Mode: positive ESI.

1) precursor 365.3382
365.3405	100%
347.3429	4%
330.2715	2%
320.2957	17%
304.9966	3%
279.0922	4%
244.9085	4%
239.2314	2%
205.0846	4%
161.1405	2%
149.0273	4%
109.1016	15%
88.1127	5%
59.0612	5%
Small ions: 109.1016 C8H13+, 88.1127 C5H14N+, 59.0612 C2H7N2+. tR 221 s.

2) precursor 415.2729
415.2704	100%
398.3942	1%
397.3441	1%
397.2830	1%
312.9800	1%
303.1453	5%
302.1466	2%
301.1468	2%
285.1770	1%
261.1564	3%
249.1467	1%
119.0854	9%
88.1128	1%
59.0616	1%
Small ions: 119.0854 C9H11+, 88.1128 C5H14N+. tR 213 s.

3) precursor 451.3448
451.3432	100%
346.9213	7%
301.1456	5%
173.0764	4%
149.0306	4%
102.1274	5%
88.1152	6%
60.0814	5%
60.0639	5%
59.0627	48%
Small ions: 102.1274 C6H16N+, 60.0814 C3H10N+. tR 213 s.

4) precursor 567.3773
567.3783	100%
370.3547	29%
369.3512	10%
Ion formula probably C29H56N2NaO5S+. Another ion of the same compound would help confirm this. Confidence 0.69. tR 248 s.
Annotated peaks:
369.3512 = C27H45+
567.3783 = precursor

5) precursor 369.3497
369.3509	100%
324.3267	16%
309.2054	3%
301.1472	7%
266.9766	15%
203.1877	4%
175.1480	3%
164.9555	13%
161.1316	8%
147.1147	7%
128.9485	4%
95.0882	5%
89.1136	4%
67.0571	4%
Ion formula probably C27H45+. This scan alone may not settle the call. tR 247 s.

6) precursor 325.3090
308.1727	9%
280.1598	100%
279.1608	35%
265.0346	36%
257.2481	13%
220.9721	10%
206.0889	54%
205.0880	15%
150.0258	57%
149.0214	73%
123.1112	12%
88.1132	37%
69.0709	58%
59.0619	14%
Ion formula probably C21H41O2+. This scan alone may not settle the call. tR 255 s.

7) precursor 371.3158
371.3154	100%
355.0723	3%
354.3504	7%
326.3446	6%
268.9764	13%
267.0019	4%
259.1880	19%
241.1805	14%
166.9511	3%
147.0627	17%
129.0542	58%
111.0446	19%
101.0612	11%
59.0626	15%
Ion formula C22H43O4+; adduct and structure open. This scan alone may not settle the call. Confidence 0.97. tR 255 s.
Annotated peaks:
111.0446 = C6H7O2+
129.0542 = C6H9O3+
241.1805 = C14H25O3+
371.3154 = precursor

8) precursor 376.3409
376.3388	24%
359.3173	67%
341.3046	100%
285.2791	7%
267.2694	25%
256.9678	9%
Tentatively the lipid MG 18:0 (C21H42O4, [M+NH4]+). This scan alone may not settle the call. Confidence 0.53. tR 224 s.
Annotated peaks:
285.2791 = C18H37O2+
341.3046 = C21H41O3+
376.3388 = precursor

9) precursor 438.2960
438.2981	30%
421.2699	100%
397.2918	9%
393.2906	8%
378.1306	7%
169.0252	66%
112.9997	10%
Losses from the precursor: NH3 to 421.2699. Formula candidates: C21H45NO6P+ 0.42. tR 202 s.

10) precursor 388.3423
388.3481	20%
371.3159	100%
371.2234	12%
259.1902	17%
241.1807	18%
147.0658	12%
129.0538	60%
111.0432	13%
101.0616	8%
Likely Di(2-ethylhexyl) adipate, CCCCC(CC)COC(=O)CCCCC(=O)OCC(CC)CCCC (C22H42O4, [M+NH4]+). Confidence 0.84. tR 247 s.
Annotated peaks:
111.0432 = C6H7O2+
129.0538 = C6H9O3+
147.0658 = C6H11O4+
259.1902 = C14H27O4+ (*OC(=O)CCCCC(=O)OCC(CC)CCCC)
371.3159 = C22H43O4+
Ranked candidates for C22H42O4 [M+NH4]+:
0.84 Di(2-ethylhexyl) adipate, CCCCC(CC)COC(=O)CCCCC(=O)OCC(CC)CCCC
0.07 Dioctyl adipate, CCCCCCCCOC(=O)CCCCC(=O)OCCCCCCCC
0.09 not listed

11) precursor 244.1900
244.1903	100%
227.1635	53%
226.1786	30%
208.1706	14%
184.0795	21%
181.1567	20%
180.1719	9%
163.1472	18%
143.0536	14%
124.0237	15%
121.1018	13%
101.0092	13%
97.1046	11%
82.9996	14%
Ion formula C13H26NO3+; adduct and structure open. This scan alone may not settle the call. tR 200 s.

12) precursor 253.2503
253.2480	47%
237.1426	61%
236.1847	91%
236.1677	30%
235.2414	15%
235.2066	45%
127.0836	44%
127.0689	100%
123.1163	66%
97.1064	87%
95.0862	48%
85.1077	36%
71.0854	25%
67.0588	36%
Small ions: 123.1163 C9H15+. tR 193 s.

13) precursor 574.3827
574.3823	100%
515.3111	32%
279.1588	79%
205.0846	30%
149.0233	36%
Likely formula C28H58NO7P ([M+Na]+, ion C28H58NNaO7P+). Class: Glycerophospholipids. Confidence 0.77. tR 206 s.
Annotated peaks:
149.0233 = C8H5O3+
205.0846 = C12H13O3+
279.1588 = C16H23O4+
515.3111 = C25H49NaO7P+
574.3823 = precursor

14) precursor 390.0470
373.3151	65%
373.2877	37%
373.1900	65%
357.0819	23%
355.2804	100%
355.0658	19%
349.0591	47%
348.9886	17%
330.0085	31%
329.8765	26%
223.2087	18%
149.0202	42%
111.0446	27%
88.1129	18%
Small ions: 111.0446 C6H7O2+, 88.1129 C5H14N+. tR 216 s.

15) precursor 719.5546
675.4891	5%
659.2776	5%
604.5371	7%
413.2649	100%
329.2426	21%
Formula candidates: C40H76N2NaO7+ 0.09. tR 197 s.

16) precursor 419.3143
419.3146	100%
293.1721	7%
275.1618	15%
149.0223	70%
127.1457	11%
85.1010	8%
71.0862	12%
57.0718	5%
Likely formula C26H42O4 ([M+H]+, ion C26H43O4+). Class: Benzene and substituted derivatives. This scan alone may not settle the call. Confidence 0.76. tR 260 s.
Annotated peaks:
71.0862 = C5H11+
85.1010 = C6H13+
149.0223 = C8H5O3+
275.1618 = C17H23O3+
419.3146 = precursor
Ranked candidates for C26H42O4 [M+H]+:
0.12 Diisononyl phthalate, CC(C)CCCCCCOC(=O)c1ccccc1C(=O)OCCCCCCC(C)C
0.11 2-(15-methylheptadecoxycarbonyl)benzoic acid, CCC(C)CCCCCCCCCCCCCCOC(=O)c1ccccc1C(=O)O
0.08 2-(16-methylheptadecoxycarbonyl)benzoic acid, CC(C)CCCCCCCCCCCCCCCOC(=O)c1ccccc1C(=O)O
0.06 bis(4,5-dimethylheptyl) benzene-1,2-dicarboxylate, CCC(C)C(C)CCCOC(=O)c1ccccc1C(=O)OCCCC(C)C(C)CC
0.04 CCCCCCCCCCCCOC(=O)c1ccccc1C(=O)OC(C)C(C)(C)C
0.59 not listed

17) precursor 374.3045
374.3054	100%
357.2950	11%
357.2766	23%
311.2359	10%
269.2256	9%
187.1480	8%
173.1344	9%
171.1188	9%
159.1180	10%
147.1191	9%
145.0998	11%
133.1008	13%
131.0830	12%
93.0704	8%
Ion formula C24H40NO2+; adduct and structure open. This scan alone may not settle the call. tR 257 s.

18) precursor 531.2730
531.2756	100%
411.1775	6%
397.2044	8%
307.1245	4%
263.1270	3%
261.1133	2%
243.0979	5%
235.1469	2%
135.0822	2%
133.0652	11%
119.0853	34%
Ion formula probably C33H39O6+. Another ion of the same compound would help confirm this. Confidence 0.78. tR 213 s.
Annotated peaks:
119.0853 = C9H11+
133.0652 = C9H9O+
235.1469 = C18H19+
263.1270 = C15H19O4+
411.1775 = C24H27O6+
531.2756 = precursor

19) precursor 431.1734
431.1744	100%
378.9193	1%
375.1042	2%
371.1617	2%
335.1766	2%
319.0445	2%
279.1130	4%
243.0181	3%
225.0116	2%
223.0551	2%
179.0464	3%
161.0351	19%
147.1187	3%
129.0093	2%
Ion formula probably C20H33O6P2+. Confidence 0.53. tR 195 s.
Annotated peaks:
161.0351 = C6H10O3P+
243.0181 = C6H13O6P2+
335.1766 = C19H28O3P+
431.1744 = precursor
Ranked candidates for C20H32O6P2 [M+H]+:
0.17 COP1OCC2(CO1)COP(Oc1ccc(C(C)(C)C)cc1C(C)(C)C)OC2 (in silico)
0.83 not listed

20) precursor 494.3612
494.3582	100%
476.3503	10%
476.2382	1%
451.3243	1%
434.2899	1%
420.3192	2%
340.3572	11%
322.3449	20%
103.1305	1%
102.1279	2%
Likely the lipid LPE O-20:1 (C25H52NO6P, [M+H]+). Confidence 0.89. tR 233 s.
Annotated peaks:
102.1279 = C6H16N+
322.3449 = C22H44N+
340.3572 = C22H46NO+
476.3503 = C25H51NO5P+
494.3582 = precursor

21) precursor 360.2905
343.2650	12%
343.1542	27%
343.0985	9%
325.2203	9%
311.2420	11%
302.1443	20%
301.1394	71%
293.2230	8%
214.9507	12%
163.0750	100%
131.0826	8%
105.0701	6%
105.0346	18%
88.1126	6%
Ion formula probably C23H38NO2+. This scan alone may not settle the call. tR 230 s.

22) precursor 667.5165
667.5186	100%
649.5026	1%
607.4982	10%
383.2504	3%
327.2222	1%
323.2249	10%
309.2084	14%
Formula candidates: C36H73N2NaO5P+ 0.10. tR 194 s.

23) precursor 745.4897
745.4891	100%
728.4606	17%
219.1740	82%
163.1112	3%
Tentatively CC(C)(C)c1cc(Cn2c(=O)n(Cc3cc(C(C)(C)C)c(O)c(C(C)(C)C)c3)c(=O)n(Cc3cc(C(C)(C)C)c(O)c(C(C)(C)C)c3)c2=O)ccc1O (C44H61N3O6, [M+NH4]+). Class: Benzene and substituted derivatives. Confidence 0.67. tR 254 s.
Annotated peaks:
163.1112 = C11H15O+
219.1740 = C15H23O+
728.4606 = C44H62N3O6+
745.4891 = precursor
Ranked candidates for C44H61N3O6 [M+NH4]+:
0.67 CC(C)(C)c1cc(Cn2c(=O)n(Cc3cc(C(C)(C)C)c(O)c(C(C)(C)C)c3)c(=O)n(Cc3cc(C(C)(C)C)c(O)c(C(C)(C)C)c3)c2=O)ccc1O
0.33 not listed

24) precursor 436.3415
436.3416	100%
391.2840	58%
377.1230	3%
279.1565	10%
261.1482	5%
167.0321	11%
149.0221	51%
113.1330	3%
Ion formula probably C26H46NO4+. This scan alone may not settle the call. Confidence 0.70. tR 203 s.
Annotated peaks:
113.1330 = C8H17+
149.0221 = C8H5O3+
391.2840 = C24H39O4+
436.3416 = precursor
Ranked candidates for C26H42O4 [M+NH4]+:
0.08 Dinonyl phthalate, CCCCCCCCCOC(=O)c1ccccc1C(=O)OCCCCCCCCC
0.04 Octyl decyl phthalate, CCCCCCCCCCOC(=O)c1ccccc1C(=O)OCCCCCCCC
0.03 2-octadecoxycarbonylbenzoic acid, CCCCCCCCCCCCCCCCCCOC(=O)c1ccccc1C(=O)O
0.85 not listed

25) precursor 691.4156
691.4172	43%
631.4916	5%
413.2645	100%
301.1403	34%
Ion formula probably C40H60NaO8+. Confidence 0.59. tR 192 s.
Annotated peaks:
301.1403 = C16H22NaO4+
413.2645 = C24H38NaO4+
691.4172 = precursor

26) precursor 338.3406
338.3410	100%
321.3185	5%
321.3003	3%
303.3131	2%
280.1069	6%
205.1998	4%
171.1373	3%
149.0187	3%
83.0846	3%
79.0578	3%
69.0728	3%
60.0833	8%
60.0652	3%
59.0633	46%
Ion formula C22H44NO+; adduct and structure open. This scan alone may not settle the call. tR 205 s.

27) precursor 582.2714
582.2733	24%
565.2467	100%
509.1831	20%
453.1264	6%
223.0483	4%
Ion formula probably C29H46NO7P2+. Confidence 0.59. tR 204 s.
Annotated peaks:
223.0483 = C4H17O6P2+
509.1831 = C25H35O7P2+
565.2467 = C29H43O7P2+
582.2733 = precursor

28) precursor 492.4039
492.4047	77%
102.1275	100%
Ion formula probably C30H54NO4+. Confidence 0.81. tR 219 s.

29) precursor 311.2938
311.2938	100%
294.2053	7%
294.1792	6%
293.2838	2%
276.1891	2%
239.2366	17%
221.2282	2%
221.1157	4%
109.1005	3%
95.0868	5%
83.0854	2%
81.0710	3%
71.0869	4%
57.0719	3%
Ion formula C20H39O2+; adduct and structure open. This scan alone may not settle the call. tR 237 s.

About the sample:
Source: Mus musculus
Time: 16 weeks of age
Treatment: control diet
Strain: C57BL/6
Material: sciatic nerve
Dataset: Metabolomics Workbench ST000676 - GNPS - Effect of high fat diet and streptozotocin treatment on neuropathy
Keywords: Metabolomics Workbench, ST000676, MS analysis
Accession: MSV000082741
